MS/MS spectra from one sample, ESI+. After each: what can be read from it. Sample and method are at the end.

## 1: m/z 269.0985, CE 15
(165.0670,24)
(177.1086,13)
(184.0318,55)
(185.0350,12)
(197.0390,60) C13H9S+
(206.0715,19)
(211.0519,12)
(212.0249,21)
(213.0353,92) C13H9OS+
(214.0374,26)
(225.0330,28)
(226.0417,18)
(229.1965,12)
(237.0341,13)
(239.0510,18) C15H11OS+
(241.0654,100) C15H13OS+
(241.0724,32)
(242.0718,17)
(251.0302,12)
(253.0651,35) C16H13OS+
(254.0748,18)
(269.0991,86) C17H17OS+ (precursor)
Result: Tentatively 2,4-Diethyl-thioxanthen-9-one, CCc1cc(CC)c2sc3ccccc3c(=O)c2c1 (C17H16OS, [M+H]+). This scan alone may not settle the call. tR 12.7 min.
Structure candidates for C17H16OS [M+H]+, most likely first: 50% 2,4-Diethyl-thioxanthen-9-one, CCc1cc(CC)c2sc3ccccc3c(=O)c2c1; 4% 1,2-diethylthioxanthen-9-one, CCc1ccc2sc3ccccc3c(=O)c2c1CC; 46% something else

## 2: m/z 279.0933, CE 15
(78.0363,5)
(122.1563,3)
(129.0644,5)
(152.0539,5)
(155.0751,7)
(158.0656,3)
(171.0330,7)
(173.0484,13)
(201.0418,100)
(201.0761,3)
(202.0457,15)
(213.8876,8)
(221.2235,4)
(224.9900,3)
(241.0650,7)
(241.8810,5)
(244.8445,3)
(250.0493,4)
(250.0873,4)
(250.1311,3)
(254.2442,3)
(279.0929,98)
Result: Ion formula C18H16OP+; adduct and structure open. Much of the strong signal is not assigned to this ion. tR 12.8 min.

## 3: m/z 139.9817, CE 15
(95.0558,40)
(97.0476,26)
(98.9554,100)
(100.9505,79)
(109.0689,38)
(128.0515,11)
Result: Likely inorganic or metal-containing ion. This scan alone may not settle the call. tR 12.8 min.

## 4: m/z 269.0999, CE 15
(144.0539,7)
(151.0485,7)
(152.0536,10)
(152.0601,15)
(166.0582,10)
(184.0285,16)
(189.9642,13)
(191.0517,8) C11H11OS+
(197.0394,29) C13H9S+
(212.0305,9)
(213.0251,13)
(213.0321,32)
(215.0335,7)
(224.0280,10)
(225.0322,11)
(239.0397,7)
(241.0660,100) C15H13OS+
(242.0692,8)
(253.0706,8)
(253.9400,7)
(255.0603,10)
(269.0995,41) C17H17OS+ (precursor)
Result: Tentatively 2,4-Diethyl-thioxanthen-9-one, CCc1cc(CC)c2sc3ccccc3c(=O)c2c1 (C17H16OS, [M+H]+). Class: Benzothiophenes. tR 12.8 min.
Structure candidates for C17H16OS [M+H]+, most likely first: 54% 2,4-Diethyl-thioxanthen-9-one, CCc1cc(CC)c2sc3ccccc3c(=O)c2c1; 5% 1,2-diethylthioxanthen-9-one, CCc1ccc2sc3ccccc3c(=O)c2c1CC; 41% something else

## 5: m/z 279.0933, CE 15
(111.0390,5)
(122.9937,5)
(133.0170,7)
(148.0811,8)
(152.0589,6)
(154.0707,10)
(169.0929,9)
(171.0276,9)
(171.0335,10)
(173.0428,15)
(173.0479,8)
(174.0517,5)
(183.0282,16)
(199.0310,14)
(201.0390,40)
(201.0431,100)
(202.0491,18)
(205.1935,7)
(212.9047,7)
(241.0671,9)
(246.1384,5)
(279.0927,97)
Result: Ion formula C18H16OP+; adduct and structure open. Much of the strong signal is not assigned to this ion. tR 12.8 min.

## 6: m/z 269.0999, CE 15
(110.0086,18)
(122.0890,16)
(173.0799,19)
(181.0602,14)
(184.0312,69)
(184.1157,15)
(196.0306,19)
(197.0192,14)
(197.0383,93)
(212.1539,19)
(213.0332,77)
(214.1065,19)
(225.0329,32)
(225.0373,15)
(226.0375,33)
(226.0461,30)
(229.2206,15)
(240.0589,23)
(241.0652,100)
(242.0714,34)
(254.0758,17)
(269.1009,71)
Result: Tentatively 2,4-Diethyl-thioxanthen-9-one, CCc1cc(CC)c2sc3ccccc3c(=O)c2c1 (C17H16OS, [M+H]+). Much of the strong signal is not assigned to this ion. tR 12.8 min.

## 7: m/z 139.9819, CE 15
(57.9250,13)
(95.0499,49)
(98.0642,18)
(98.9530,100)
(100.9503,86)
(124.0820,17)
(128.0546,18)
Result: Likely inorganic or metal-containing ion. tR 12.8 min.

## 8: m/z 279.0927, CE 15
(72.9312,6)
(95.0823,7)
(106.0608,4)
(130.0698,3)
(152.0555,5)
(161.0749,6)
(170.0263,7)
(171.0299,10)
(171.8602,7)
(173.0458,23)
(174.0497,6)
(177.1552,6)
(186.0141,3)
(199.0268,6)
(201.0388,38)
(201.0435,100) C12H10OP+
(202.0453,20)
(203.0465,3)
(213.8870,4)
(241.0333,4)
(267.1289,4)
(279.0924,71) C18H16OP+ (precursor)
Result: Tentatively Triphenylphosphine oxide, O=P(c1ccccc1)(c1ccccc1)c1ccccc1 (C18H15OP, [M+H]+). tR 12.8 min.
Structure candidates for C18H15OP [M+H]+, most likely first: 62% Triphenylphosphine oxide, O=P(c1ccccc1)(c1ccccc1)c1ccccc1; 38% something else

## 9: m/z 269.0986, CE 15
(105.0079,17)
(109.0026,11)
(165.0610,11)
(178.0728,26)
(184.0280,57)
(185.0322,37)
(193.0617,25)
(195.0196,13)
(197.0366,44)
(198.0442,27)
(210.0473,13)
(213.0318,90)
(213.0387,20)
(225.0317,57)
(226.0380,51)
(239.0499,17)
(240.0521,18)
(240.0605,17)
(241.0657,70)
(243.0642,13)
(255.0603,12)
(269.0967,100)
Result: Best ion formula, uncertain: C17H17OS+. Much of the strong signal is not assigned to this ion. tR 12.8 min.

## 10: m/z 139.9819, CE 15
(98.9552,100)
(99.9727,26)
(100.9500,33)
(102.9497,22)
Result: Likely inorganic or metal-containing ion. This scan alone may not settle the call. tR 12.8 min.

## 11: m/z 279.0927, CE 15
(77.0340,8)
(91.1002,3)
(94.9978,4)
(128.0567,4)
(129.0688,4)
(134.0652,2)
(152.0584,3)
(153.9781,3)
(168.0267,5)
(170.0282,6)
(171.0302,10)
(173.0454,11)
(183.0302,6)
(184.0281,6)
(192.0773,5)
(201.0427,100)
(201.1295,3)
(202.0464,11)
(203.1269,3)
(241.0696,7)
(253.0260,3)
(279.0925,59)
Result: Ion formula C18H16OP+; adduct and structure open. This scan alone may not settle the call. Much of the strong signal is not assigned to this ion. tR 12.8 min.

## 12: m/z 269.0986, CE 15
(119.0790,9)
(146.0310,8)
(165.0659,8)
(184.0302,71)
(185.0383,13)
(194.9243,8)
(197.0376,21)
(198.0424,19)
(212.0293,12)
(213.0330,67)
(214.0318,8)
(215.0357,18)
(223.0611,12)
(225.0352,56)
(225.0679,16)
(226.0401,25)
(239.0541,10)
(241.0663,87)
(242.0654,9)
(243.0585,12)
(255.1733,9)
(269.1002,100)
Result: Best ion formula, uncertain: C17H17OS+. This scan alone may not settle the call. Much of the strong signal is not assigned to this ion. tR 12.8 min.

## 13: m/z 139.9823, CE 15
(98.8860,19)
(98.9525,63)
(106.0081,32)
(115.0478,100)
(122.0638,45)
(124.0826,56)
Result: Likely inorganic or metal-containing ion. This scan alone may not settle the call. tR 12.8 min.

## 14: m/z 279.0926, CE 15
(72.9292,3)
(94.0586,3)
(116.0551,2)
(120.0733,5)
(128.0576,2)
(149.1272,6)
(172.8560,4)
(172.8649,3)
(173.0454,17)
(174.0500,2)
(183.0250,3)
(200.1138,3)
(201.0434,100) C12H10OP+
(201.1374,2)
(202.0414,3)
(202.0484,13)
(221.0321,3)
(224.9138,3)
(250.1005,3)
(261.0869,2)
(268.9503,4)
(279.0956,28)
Result: Tentatively Triphenylphosphine oxide, O=P(c1ccccc1)(c1ccccc1)c1ccccc1 (C18H15OP, [M+H]+). This scan alone may not settle the call. tR 12.8 min.
Structure candidates for C18H15OP [M+H]+, most likely first: 58% Triphenylphosphine oxide, O=P(c1ccccc1)(c1ccccc1)c1ccccc1; 42% something else

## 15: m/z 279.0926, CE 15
(68.9818,4)
(91.0484,5)
(94.9969,4)
(122.9937,6)
(124.1064,4)
(133.0139,5)
(135.9769,4)
(155.0747,4)
(167.1224,5)
(171.0309,6)
(171.8595,5)
(173.0486,7)
(178.0707,4)
(183.0315,7)
(184.0281,3)
(201.0434,100) C12H10OP+ from *P(=O)(c1ccccc1)c1ccccc1
(201.1483,6)
(202.0463,4)
(214.1051,3)
(241.0701,4)
(252.0745,3)
(267.0003,3)
Result: [M+H]+ of C18H15OP, probably Triphenylphosphine oxide, O=P(c1ccccc1)(c1ccccc1)c1ccccc1. Class: Benzene and substituted derivatives. tR 12.8 min.
Structure candidates for C18H15OP [M+H]+, most likely first: 85% Triphenylphosphine oxide, O=P(c1ccccc1)(c1ccccc1)c1ccccc1; 15% something else

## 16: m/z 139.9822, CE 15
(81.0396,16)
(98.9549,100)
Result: Likely inorganic or metal-containing ion. This scan alone may not settle the call. tR 12.9 min.

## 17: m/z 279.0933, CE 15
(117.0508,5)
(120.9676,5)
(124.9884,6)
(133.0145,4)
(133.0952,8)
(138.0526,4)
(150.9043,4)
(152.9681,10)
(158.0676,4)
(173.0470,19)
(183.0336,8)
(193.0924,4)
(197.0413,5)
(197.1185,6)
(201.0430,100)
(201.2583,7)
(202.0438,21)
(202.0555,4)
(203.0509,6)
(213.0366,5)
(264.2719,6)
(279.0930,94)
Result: Ion formula C18H16OP+; adduct and structure open. Much of the strong signal is not assigned to this ion. tR 12.9 min.

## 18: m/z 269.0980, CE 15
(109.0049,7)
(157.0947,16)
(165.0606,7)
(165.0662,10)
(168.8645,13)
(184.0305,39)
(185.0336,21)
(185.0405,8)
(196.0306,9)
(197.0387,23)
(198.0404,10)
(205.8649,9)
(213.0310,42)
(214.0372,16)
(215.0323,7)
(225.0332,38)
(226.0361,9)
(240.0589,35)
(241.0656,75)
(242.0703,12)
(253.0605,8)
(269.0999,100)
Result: Best ion formula, uncertain: C17H17OS+. This scan alone may not settle the call. tR 12.9 min.

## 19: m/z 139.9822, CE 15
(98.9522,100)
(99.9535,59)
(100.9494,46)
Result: Likely inorganic or metal-containing ion. This scan alone may not settle the call. tR 12.9 min.

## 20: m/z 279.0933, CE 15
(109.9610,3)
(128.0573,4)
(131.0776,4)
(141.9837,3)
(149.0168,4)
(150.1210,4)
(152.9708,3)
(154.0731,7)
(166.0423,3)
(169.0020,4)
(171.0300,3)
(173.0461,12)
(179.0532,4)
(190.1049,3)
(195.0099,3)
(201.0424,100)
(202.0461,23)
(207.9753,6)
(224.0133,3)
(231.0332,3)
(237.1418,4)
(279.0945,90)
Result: Ion formula C18H16OP+; adduct and structure open. This scan alone may not settle the call. Much of the strong signal is not assigned to this ion. tR 12.9 min.

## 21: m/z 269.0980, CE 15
(85.0692,11)
(106.0454,21)
(178.0728,12)
(180.0794,12)
(181.0247,14)
(184.0315,40)
(185.0316,24)
(196.0314,15)
(197.0378,46)
(199.0381,14)
(210.0466,13)
(213.0214,14)
(213.0290,11)
(213.0356,37) C13H9OS+
(223.0573,12) C15H11S+
(225.0359,63) C14H9OS+
(227.0375,16)
(240.0555,17)
(241.0660,100) C15H13OS+
(253.0625,16)
(255.2110,11)
(269.0994,79) C17H17OS+ (precursor)
Result: Tentatively 2,4-Diethyl-thioxanthen-9-one, CCc1cc(CC)c2sc3ccccc3c(=O)c2c1 (C17H16OS, [M+H]+). tR 12.9 min.
Structure candidates for C17H16OS [M+H]+, most likely first: 54% 2,4-Diethyl-thioxanthen-9-one, CCc1cc(CC)c2sc3ccccc3c(=O)c2c1; 6% 1,2-diethylthioxanthen-9-one, CCc1ccc2sc3ccccc3c(=O)c2c1CC; 40% something else

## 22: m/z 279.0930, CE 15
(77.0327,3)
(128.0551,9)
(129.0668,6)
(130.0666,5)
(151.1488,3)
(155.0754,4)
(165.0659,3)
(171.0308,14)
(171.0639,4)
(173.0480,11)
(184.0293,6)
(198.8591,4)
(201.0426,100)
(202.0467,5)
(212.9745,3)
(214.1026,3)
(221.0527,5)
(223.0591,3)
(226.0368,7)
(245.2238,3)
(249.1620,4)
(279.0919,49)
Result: Ion formula C18H16OP+; adduct and structure open. Much of the strong signal is not assigned to this ion. tR 12.9 min.

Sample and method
Instrument: Waters SYNAPT G2-S
